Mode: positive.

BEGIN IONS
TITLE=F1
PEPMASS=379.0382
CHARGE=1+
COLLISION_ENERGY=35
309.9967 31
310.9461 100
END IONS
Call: Likely inorganic or metal-containing ion. This scan alone may not settle the call. Estimated probability 0.78. Retention time: 23.8 min.

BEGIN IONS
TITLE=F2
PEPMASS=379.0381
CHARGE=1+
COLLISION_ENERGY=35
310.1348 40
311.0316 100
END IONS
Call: Likely inorganic or metal-containing ion. This scan alone may not settle the call. Estimated probability 0.78. Retention time: 25.5 min.

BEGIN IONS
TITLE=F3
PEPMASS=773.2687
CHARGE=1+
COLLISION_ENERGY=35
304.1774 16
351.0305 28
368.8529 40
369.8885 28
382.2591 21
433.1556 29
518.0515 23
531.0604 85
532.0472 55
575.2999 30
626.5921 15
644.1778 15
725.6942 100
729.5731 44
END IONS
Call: Ion formula probably C34H46NO19+. What was isolated is the M+1 isotope of that ion. Retention time: 23.3 min.

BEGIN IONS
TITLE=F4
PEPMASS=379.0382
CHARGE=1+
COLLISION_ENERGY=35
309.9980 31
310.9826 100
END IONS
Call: Likely inorganic or metal-containing ion. This scan alone may not settle the call. Estimated probability 0.78. Retention time: 24.6 min.

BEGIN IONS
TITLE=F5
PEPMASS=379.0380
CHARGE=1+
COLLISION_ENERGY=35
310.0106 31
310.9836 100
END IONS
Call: Likely inorganic or metal-containing ion. This scan alone may not settle the call. Estimated probability 0.78. Retention time: 23.9 min.

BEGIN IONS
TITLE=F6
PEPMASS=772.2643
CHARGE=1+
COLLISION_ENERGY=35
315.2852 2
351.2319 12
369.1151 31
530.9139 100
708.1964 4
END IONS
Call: Ion formula probably C34H46NO19+. This scan alone may not settle the call. Some main peaks are unassigned, so the spectrum may be mixed. Retention time: 23.3 min.

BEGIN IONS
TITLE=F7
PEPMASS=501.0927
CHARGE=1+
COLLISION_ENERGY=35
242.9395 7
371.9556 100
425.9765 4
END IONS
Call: Likely inorganic or metal-containing ion. Estimated probability 0.65. Retention time: 24.5 min.

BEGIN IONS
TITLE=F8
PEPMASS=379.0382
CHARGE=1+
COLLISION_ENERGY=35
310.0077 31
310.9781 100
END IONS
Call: Likely inorganic or metal-containing ion. This scan alone may not settle the call. Estimated probability 0.78. Retention time: 23.8 min.

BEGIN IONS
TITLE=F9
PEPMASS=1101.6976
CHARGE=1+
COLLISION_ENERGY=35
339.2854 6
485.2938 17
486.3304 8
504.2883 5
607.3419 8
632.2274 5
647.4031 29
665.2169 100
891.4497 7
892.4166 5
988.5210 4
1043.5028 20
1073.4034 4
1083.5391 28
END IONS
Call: [M+H]+ of C60H92N8O11; a weak lead is Aureobasidin A, CCC(C)C1NC(=O)C2CCCN2C(=O)C(Cc2ccccc2)N(C)C(=O)C(Cc2ccccc2)NC(=O)C(C(C)C)N(C)C(=O)C(C(C)CC)OC(=O)C(C(C)(C)O)N(C)C(=O)C(CC(C)C)NC(=O)C(C(C)C)N(C)C1=O or something close to it. This scan alone may not settle the call. Estimated probability 0.52. Retention time: 23.6 min.
Candidates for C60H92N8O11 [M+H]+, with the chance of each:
  Aureobasidin A, CCC(C)C1NC(=O)C2CCCN2C(=O)C(Cc2ccccc2)N(C)C(=O)C(Cc2ccccc2)NC(=O)C(C(C)C)N(C)C(=O)C(C(C)CC)OC(=O)C(C(C)(C)O)N(C)C(=O)C(CC(C)C)NC(=O)C(C(C)C)N(C)C1=O 52%
  CCC(C)C1OC(=O)C(C(C)(C)O)N(C)C(=O)C(CC(C)C)NC(=O)C(C(C)C)N(C)C(=O)C(CC(C)C)NC(=O)C2CCCN2C(=O)C(Cc2ccccc2)N(C)C(=O)C(Cc2ccccc2)NC(=O)C(C(C)C)N(C)C1=O 10%
  CCC(C)C1NC(=O)C2CCCN2C(=O)C(Cc2ccccc2)N(C)C(=O)C(Cc2ccccc2)NC(=O)C(C(C)C)N(C)C(=O)C(C(C)CC)OC(=O)C(C(O)CC)N(C)C(=O)C(CC(C)C)NC(=O)C(C(C)C)N(C)C1=O 3%
  CCC(C)C1NC(=O)C2CCN(C2)C(=O)C(Cc2ccccc2)N(C)C(=O)C(Cc2ccccc2)NC(=O)C(C(C)C)N(C)C(=O)C(C(C)CC)OC(=O)C(C(C)(C)O)N(C)C(=O)C(CC(C)C)NC(=O)C(C(C)C)N(C)C1=O 3%
  CCC(C)C1N=C(O)C2CCCN2C(=O)C(C(O)c2ccccc2)N(C)C(=O)C(Cc2ccccc2)N=C(O)C(C(C)C)N(C)C(=O)C(C(C)CC)OC(=O)C(C(C)C)N(C)C(=O)C(CC(C)C)N=C(O)C(C(C)C)N(C)C1=O 3%
  something else 29%
Annotated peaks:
  m/z 665.2169 C31H33N6O11+

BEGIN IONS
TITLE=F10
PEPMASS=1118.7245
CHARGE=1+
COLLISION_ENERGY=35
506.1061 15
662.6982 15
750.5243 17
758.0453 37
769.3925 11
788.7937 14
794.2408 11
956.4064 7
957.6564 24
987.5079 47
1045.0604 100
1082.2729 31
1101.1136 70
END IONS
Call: Ion formula probably C60H96N9O11+. This ion alone may not settle the call. Some main peaks are unassigned, so the spectrum may be mixed. Retention time: 23.7 min.

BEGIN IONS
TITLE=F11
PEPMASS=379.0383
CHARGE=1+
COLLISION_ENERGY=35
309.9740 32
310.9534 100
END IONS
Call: Likely inorganic or metal-containing ion. This scan alone may not settle the call. Estimated probability 0.78. Retention time: 24.7 min.

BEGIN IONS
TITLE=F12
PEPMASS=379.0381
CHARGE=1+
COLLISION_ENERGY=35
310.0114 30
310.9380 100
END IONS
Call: Likely inorganic or metal-containing ion. This scan alone may not settle the call. Estimated probability 0.78. Retention time: 25.4 min.

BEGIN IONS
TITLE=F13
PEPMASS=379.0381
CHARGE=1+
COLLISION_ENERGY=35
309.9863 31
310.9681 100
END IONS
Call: Likely inorganic or metal-containing ion. This scan alone may not settle the call. Estimated probability 0.78. Retention time: 25.7 min.

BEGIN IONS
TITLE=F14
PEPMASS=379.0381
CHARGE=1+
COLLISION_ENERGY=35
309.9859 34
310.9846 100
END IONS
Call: Likely inorganic or metal-containing ion. This scan alone may not settle the call. Estimated probability 0.78. Retention time: 24.6 min.

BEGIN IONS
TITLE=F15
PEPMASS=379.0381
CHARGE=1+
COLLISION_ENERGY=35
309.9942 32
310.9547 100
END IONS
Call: Likely inorganic or metal-containing ion. This scan alone may not settle the call. Estimated probability 0.78. Retention time: 24.7 min.

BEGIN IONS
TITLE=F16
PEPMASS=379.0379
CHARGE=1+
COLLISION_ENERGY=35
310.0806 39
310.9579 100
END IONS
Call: Likely inorganic or metal-containing ion. This scan alone may not settle the call. Estimated probability 0.78. Retention time: 23.7 min.

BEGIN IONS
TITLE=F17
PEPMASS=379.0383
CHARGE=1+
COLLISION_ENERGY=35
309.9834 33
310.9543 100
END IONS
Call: Likely inorganic or metal-containing ion. This scan alone may not settle the call. Estimated probability 0.78. Retention time: 25.7 min.

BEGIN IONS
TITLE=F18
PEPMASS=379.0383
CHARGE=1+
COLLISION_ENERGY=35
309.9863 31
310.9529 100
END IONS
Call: Likely inorganic or metal-containing ion. This scan alone may not settle the call. Estimated probability 0.78. Retention time: 24.9 min.

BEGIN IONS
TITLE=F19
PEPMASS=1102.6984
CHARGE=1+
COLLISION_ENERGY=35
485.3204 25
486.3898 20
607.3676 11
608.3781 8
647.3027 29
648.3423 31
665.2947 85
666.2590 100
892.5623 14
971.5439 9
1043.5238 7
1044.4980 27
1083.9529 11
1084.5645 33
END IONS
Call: [M+H]+ of C60H92N8O11; a weak lead is Aureobasidin A, CCC(C)C1NC(=O)C2CCCN2C(=O)C(Cc2ccccc2)N(C)C(=O)C(Cc2ccccc2)NC(=O)C(C(C)C)N(C)C(=O)C(C(C)CC)OC(=O)C(C(C)(C)O)N(C)C(=O)C(CC(C)C)NC(=O)C(C(C)C)N(C)C1=O or something close to it. What was isolated is the M+1 isotope of that ion. Estimated probability 0.52. Retention time: 23.8 min.

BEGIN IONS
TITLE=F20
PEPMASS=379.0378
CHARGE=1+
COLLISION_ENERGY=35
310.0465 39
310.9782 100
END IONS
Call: Likely inorganic or metal-containing ion. This scan alone may not settle the call. Estimated probability 0.78. Retention time: 24.8 min.

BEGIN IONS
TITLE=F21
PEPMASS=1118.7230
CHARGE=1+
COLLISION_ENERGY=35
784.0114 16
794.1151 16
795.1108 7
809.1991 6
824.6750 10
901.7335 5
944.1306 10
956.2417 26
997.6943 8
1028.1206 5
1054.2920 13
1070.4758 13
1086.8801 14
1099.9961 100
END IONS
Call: Ion formula probably C60H96N9O11+. This ion alone may not settle the call. Some main peaks are unassigned, so the spectrum may be mixed. Retention time: 24.7 min.

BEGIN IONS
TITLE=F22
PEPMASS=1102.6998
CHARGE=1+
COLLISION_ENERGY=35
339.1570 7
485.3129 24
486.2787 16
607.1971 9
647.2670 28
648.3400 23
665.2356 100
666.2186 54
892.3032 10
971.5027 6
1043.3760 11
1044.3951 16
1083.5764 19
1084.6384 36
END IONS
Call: [M+H]+ of C60H92N8O11; a weak lead is Aureobasidin A, CCC(C)C1NC(=O)C2CCCN2C(=O)C(Cc2ccccc2)N(C)C(=O)C(Cc2ccccc2)NC(=O)C(C(C)C)N(C)C(=O)C(C(C)CC)OC(=O)C(C(C)(C)O)N(C)C(=O)C(CC(C)C)NC(=O)C(C(C)C)N(C)C1=O or something close to it. What was isolated is the M+1 isotope of that ion. Estimated probability 0.52. Retention time: 24.4 min.

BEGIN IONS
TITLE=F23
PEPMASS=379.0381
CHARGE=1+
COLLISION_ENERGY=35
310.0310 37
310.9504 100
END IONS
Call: Likely inorganic or metal-containing ion. This scan alone may not settle the call. Estimated probability 0.78. Retention time: 25.5 min.

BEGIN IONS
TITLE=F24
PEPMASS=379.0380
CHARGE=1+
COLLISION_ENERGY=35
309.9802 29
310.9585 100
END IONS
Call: Likely inorganic or metal-containing ion. This scan alone may not settle the call. Estimated probability 0.78. Retention time: 24.8 min.

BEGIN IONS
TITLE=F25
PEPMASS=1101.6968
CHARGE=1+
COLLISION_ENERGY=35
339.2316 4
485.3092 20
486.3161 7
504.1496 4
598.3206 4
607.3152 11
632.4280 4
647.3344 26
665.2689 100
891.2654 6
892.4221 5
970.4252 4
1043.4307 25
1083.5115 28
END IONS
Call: [M+H]+ of C60H92N8O11; a weak lead is Aureobasidin A, CCC(C)C1NC(=O)C2CCCN2C(=O)C(Cc2ccccc2)N(C)C(=O)C(Cc2ccccc2)NC(=O)C(C(C)C)N(C)C(=O)C(C(C)CC)OC(=O)C(C(C)(C)O)N(C)C(=O)C(CC(C)C)NC(=O)C(C(C)C)N(C)C1=O or something close to it. Estimated probability 0.57. Retention time: 24.2 min.
Candidates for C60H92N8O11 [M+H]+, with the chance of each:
  Aureobasidin A, CCC(C)C1NC(=O)C2CCCN2C(=O)C(Cc2ccccc2)N(C)C(=O)C(Cc2ccccc2)NC(=O)C(C(C)C)N(C)C(=O)C(C(C)CC)OC(=O)C(C(C)(C)O)N(C)C(=O)C(CC(C)C)NC(=O)C(C(C)C)N(C)C1=O 57%
  CCC(C)C1OC(=O)C(C(C)(C)O)N(C)C(=O)C(CC(C)C)NC(=O)C(C(C)C)N(C)C(=O)C(CC(C)C)NC(=O)C2CCCN2C(=O)C(Cc2ccccc2)N(C)C(=O)C(Cc2ccccc2)NC(=O)C(C(C)C)N(C)C1=O 3%
  something else 40%

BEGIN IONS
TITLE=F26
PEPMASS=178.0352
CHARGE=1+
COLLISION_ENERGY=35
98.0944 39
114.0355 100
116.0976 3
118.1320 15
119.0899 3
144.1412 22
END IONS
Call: Composition C6H12NOS2+; not identified further. This scan alone may not settle the call. Some main peaks are unassigned, so the spectrum may be mixed. Retention time: 24.7 min.

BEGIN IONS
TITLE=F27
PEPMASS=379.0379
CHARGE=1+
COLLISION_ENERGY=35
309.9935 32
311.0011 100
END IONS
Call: Likely inorganic or metal-containing ion. This scan alone may not settle the call. Estimated probability 0.78. Retention time: 24.9 min.

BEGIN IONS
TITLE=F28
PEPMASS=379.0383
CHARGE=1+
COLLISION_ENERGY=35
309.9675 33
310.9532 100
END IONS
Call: Likely inorganic or metal-containing ion. This scan alone may not settle the call. Estimated probability 0.78. Retention time: 25.4 min.

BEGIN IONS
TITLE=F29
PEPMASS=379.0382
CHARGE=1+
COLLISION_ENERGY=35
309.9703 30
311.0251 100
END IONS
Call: Likely inorganic or metal-containing ion. This scan alone may not settle the call. Estimated probability 0.78. Retention time: 25.7 min.

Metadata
Study organism: Brassica oleracea var. capitata
Acquired on: LTQ-FT (Thermo Fisher Scientific)
Sample: organism: Brassica oleracea var. capitata; cultivar: K7-705; tissue: leaf
Study: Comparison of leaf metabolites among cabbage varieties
